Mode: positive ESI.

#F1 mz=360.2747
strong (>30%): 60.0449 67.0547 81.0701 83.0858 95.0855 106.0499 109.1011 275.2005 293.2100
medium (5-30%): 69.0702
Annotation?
Best ion formula, uncertain: C19H38NO5+. Retention 5.1 min.
Peak assignments: 293.2100 = C18H29O3+ (loss of CH9NO2); 275.2005 = C18H27O2+ (loss of CH11NO3); 109.1011 = C8H13+; 95.0855 = C7H11+; 83.0858 = C6H11+; 81.0701 = C6H9+; 69.0702 = C5H9+; 67.0547 = C5H7+

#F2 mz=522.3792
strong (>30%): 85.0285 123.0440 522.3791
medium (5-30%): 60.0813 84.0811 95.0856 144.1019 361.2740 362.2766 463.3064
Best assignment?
Likely formula C30H51NO6 ([M+H]+, ion C30H52NO6+). Retention 4.9 min.
Possible structures for C30H51NO6 [M+H]+ (probability): C[N+](C)(C)CC(CC(=O)[O-])OC(=O)CCCCCCCCCCCCCCCCc1cc(O)cc(O)c1 (in silico), p=0.13; CC(CCCCCCCCCCCCCCc1cc(O)cc(O)c1)C(=O)OC(CC(=O)[O-])C[N+](C)(C)C (in silico), p=0.04; not listed, p=0.83
Peak assignments: 522.3791 = precursor; 463.3064 = C27H43O6+ (loss of C3H9N); 361.2740 = C23H37O3+ (loss of C7H15NO3); 144.1019 = C7H14NO2+; 123.0440 = C7H7O2+; 95.0856 = C7H11+; 85.0285 = C4H5O2+; 84.0811 = C5H10N+; 60.0813 = C3H10N+

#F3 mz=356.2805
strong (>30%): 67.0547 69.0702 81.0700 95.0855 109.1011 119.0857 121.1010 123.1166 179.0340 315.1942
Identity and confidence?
Likely formula C20H34O4 ([M+NH4]+, ion C20H38NO4+). Likely class: Prenol lipids. Retention 5.1 min.
Peak assignments: 123.1166 = C9H15+; 119.0857 = C9H11+; 109.1011 = C8H13+; 95.0855 = C7H11+; 81.0700 = C6H9+; 69.0702 = C5H9+; 67.0547 = C5H7+

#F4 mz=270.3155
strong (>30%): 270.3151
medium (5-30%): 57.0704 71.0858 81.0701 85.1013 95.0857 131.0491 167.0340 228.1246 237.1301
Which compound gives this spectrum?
Best ion formula, uncertain: C18H40N+. Possibly formed in the source. Retention 5.1 min.

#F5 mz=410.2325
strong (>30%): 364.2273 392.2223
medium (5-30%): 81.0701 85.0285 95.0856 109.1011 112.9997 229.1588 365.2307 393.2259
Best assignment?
Best ion formula, uncertain: C25H32NO4+. Retention 5.1 min.
Peak assignments: 392.2223 = C25H30NO3+ (loss of H2O); 364.2273 = C24H30NO2+ (loss of CH2O2); 229.1588 = C16H21O+ (loss of C9H11NO3); 109.1011 = C8H13+; 95.0856 = C7H11+; 85.0285 = C4H5O2+; 81.0701 = C6H9+

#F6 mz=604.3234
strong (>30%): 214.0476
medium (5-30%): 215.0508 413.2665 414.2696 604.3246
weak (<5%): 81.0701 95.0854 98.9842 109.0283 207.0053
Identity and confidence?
Likely formula C34H47NO7 ([M+Na]+, ion C34H47NNaO7+). This scan alone may not settle the call. Retention 5.0 min.
Possible structures for C34H47NO7 [M+Na]+ (probability): CC(CCC(=O)O)C1CCC2C3C(O)CC4CC(OC(=O)CC5C(=O)Nc6ccccc65)CCC4(C)C3CC(O)C12C (in silico), p=0.14; not listed, p=0.86
Peak assignments: 604.3246 = precursor; 214.0476 = C10H9NNaO3+

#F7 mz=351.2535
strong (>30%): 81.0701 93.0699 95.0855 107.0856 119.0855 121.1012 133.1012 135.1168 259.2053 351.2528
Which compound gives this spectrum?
Tentatively the lipid MG 18:4 (C21H34O4, [M+H]+). Retention 5.0 min.
Peak assignments: 351.2528 = precursor; 259.2053 = C18H27O+ (loss of C3H8O3); 135.1168 = C10H15+; 133.1012 = C10H13+; 119.0855 = C9H11+; 107.0856 = C8H11+; 95.0855 = C7H11+; 93.0699 = C7H9+; 81.0701 = C6H9+

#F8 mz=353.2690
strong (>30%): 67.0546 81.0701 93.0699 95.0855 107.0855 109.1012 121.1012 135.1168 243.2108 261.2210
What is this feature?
Tentatively the lipid MG 18:3 (C21H36O4, [M+H]+). Retention 5.0 min.
Peak assignments: 261.2210 = C18H29O+ (loss of C3H8O3); 243.2108 = C18H27+ (loss of C3H10O4); 135.1168 = C10H15+; 109.1012 = C8H13+; 107.0855 = C8H11+; 95.0855 = C7H11+; 93.0699 = C7H9+; 81.0701 = C6H9+; 67.0546 = C5H7+

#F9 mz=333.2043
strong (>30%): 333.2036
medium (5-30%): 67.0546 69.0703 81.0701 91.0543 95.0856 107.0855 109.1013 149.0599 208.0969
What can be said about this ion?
Best ion formula, uncertain: C18H30NaO4+. Retention 5.0 min.
Peak assignments: 333.2036 = precursor; 149.0599 = C9H9O2+ (loss of C9H21NaO2); 109.1013 = C8H13+; 107.0855 = C8H11+; 95.0856 = C7H11+; 91.0543 = C7H7+; 81.0701 = C6H9+; 69.0703 = C5H9+; 67.0546 = C5H7+

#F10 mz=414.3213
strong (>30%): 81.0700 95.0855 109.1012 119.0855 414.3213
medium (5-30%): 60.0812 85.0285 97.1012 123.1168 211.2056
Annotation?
Composition C23H44NO5+; not identified further. Retention 4.9 min.
Peak assignments: 414.3213 = precursor; 211.2056 = C14H27O+; 123.1168 = C9H15+; 119.0855 = C9H11+; 109.1012 = C8H13+; 97.1012 = C7H13+; 95.0855 = C7H11+; 85.0285 = C4H5O2+; 81.0700 = C6H9+; 60.0812 = C3H10N+

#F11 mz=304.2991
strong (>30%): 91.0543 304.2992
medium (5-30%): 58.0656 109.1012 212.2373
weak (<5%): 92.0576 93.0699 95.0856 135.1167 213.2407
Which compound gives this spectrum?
[M]+ of C21H38N; probably Benzododecinium, CCCCCCCCCCCC[N+](C)(C)Cc1ccccc1 or a near isomer. Likely class: Benzene and substituted derivatives. Retention 5.1 min.
Possible structures for C21H38N [M]+ (probability): Benzododecinium, CCCCCCCCCCCC[N+](C)(C)Cc1ccccc1, p=0.90; not listed, p=0.10
Peak assignments: 304.2992 = precursor; 212.2373 = C14H30N+ (loss of C7H8); 135.1167 = C10H15+ (loss of C11H23N); 109.1012 = C8H13+ (loss of C13H25N); 95.0856 = C7H11+; 93.0699 = C7H9+; 91.0543 = C7H7+; 58.0656 = C3H8N+

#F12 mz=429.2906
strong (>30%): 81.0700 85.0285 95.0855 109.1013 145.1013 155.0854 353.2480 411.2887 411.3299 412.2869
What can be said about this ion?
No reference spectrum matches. No formula scored well. Small ions: 155.0854 C12H11+, 145.1013 C11H13+, 109.1013 C8H13+, 95.0855 C7H11+, 85.0285 C4H5O2+, 81.0700 C6H9+. Retention 5.1 min.

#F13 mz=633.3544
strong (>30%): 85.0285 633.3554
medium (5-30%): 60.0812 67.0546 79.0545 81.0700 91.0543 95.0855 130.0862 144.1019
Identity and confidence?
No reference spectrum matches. No formula scored well. Small ions: 95.0855 C7H11+, 91.0543 C7H7+, 85.0285 C4H5O2+, 81.0700 C6H9+, 79.0545 C6H7+, 67.0546 C5H7+, 60.0812 C3H10N+. Retention 4.9 min.

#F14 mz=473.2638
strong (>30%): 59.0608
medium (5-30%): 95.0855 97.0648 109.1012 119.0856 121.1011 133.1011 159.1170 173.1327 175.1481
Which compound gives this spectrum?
Best ion formula, uncertain: C22H43NaO7P+. This ion alone may not settle the call. Retention 4.9 min.
Peak assignments: 175.1481 = C13H19+; 173.1327 = C13H17+; 159.1170 = C12H15+; 133.1011 = C10H13+; 119.0856 = C9H11+; 109.1012 = C8H13+; 97.0648 = C6H9O+; 95.0855 = C7H11+

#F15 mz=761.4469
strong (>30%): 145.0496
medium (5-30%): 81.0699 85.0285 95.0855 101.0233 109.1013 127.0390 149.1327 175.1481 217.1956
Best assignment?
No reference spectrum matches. No formula scored well. Small ions: 149.1327 C11H17+, 109.1013 C8H13+, 101.0233 C4H5O3+, 95.0855 C7H11+, 85.0285 C4H5O2+, 81.0699 C6H9+. Retention 4.9 min.

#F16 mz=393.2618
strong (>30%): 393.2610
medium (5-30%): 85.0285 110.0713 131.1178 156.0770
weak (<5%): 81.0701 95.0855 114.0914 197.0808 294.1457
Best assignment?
Likely formula C21H38O5 ([M+Na]+, ion C21H38NaO5+). This scan alone may not settle the call. Retention 5.0 min.
Possible structures for C21H38O5 [M+Na]+ (probability): 2-(2,3-dihydroxypropoxy)octadeca-9,12-dienoic acid, CCCCCC=CCC=CCCCCCCC(OCC(O)CO)C(=O)O, p=0.05; 3-(2,3-dihydroxypropoxy)octadeca-9,12-dienoic acid, CCCCCC=CCC=CCCCCCC(CC(=O)O)OCC(O)CO, p=0.03; not listed, p=0.92
Peak assignments: 393.2610 = precursor; 197.0808 = C10H13O4+ (loss of C11H25NaO); 95.0855 = C7H11+; 85.0285 = C4H5O2+; 81.0701 = C6H9+

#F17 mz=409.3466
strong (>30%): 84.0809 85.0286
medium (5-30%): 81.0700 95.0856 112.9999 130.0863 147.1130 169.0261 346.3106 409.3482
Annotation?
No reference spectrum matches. No formula scored well. Small ions: 95.0856 C7H11+, 85.0286 C4H5O2+, 84.0809 C5H10N+, 81.0700 C6H9+. Retention 5.0 min.

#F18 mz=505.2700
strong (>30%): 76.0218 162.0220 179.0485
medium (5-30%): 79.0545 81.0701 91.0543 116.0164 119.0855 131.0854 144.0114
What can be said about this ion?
Best ion formula, uncertain: C27H41N2O5S+. Retention 4.8 min.
Peak assignments: 162.0220 = C5H8NO3S+; 144.0114 = C5H6NO2S+; 131.0854 = C10H11+; 119.0855 = C9H11+; 116.0164 = C4H6NOS+; 91.0543 = C7H7+; 81.0701 = C6H9+; 79.0545 = C6H7+; 76.0218 = C2H6NS+

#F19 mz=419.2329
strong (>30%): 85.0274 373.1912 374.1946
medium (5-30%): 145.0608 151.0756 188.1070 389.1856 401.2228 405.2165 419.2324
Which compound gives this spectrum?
Best ion formula, uncertain: C26H31N2O3+. Retention 5.0 min.
Peak assignments: 419.2324 = precursor; 405.2165 = C25H29N2O3+ (loss of CH2); 401.2228 = C26H29N2O2+ (loss of H2O); 389.1856 = C24H25N2O3+ (loss of C2H6); 373.1912 = C24H25N2O2+ (loss of C2H6O); 188.1070 = C12H14NO+; 151.0756 = C9H11O2+; 145.0608 = C5H9N2O3+

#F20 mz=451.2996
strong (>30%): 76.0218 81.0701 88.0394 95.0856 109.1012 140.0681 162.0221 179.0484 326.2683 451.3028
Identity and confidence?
Best ion formula, uncertain: C24H44NaO6+. This scan alone may not settle the call. Retention 5.1 min.
Peak assignments: 451.3028 = precursor; 109.1012 = C8H13+; 95.0856 = C7H11+; 81.0701 = C6H9+

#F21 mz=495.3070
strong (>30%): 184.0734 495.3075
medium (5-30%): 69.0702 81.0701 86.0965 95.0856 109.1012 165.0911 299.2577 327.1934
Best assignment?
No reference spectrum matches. No formula scored well. Small ions: 109.1012 C8H13+, 95.0856 C7H11+, 86.0965 C5H12N+, 81.0701 C6H9+, 69.0702 C5H9+. Retention 5.1 min.

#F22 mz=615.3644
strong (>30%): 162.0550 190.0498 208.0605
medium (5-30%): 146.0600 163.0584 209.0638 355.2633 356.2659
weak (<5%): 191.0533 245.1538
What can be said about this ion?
Best ion formula, uncertain: C34H51N2O8+. Likely class: Steroids and steroid derivatives. Retention 4.8 min.
Peak assignments: 355.2633 = C24H35O2+; 208.0605 = C10H10NO4+; 190.0498 = C10H8NO3+; 162.0550 = C9H8NO2+; 146.0600 = C9H8NO+

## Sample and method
Source: Mus musculus
Mass spectrometer: Q Exactive
Study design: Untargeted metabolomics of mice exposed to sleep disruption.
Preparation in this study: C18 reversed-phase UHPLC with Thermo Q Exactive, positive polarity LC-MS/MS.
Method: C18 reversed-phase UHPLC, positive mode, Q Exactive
Strain: C57BL/6N
Treatment: sleep disruption (group not specified)
Data set: ONR MouseStudy
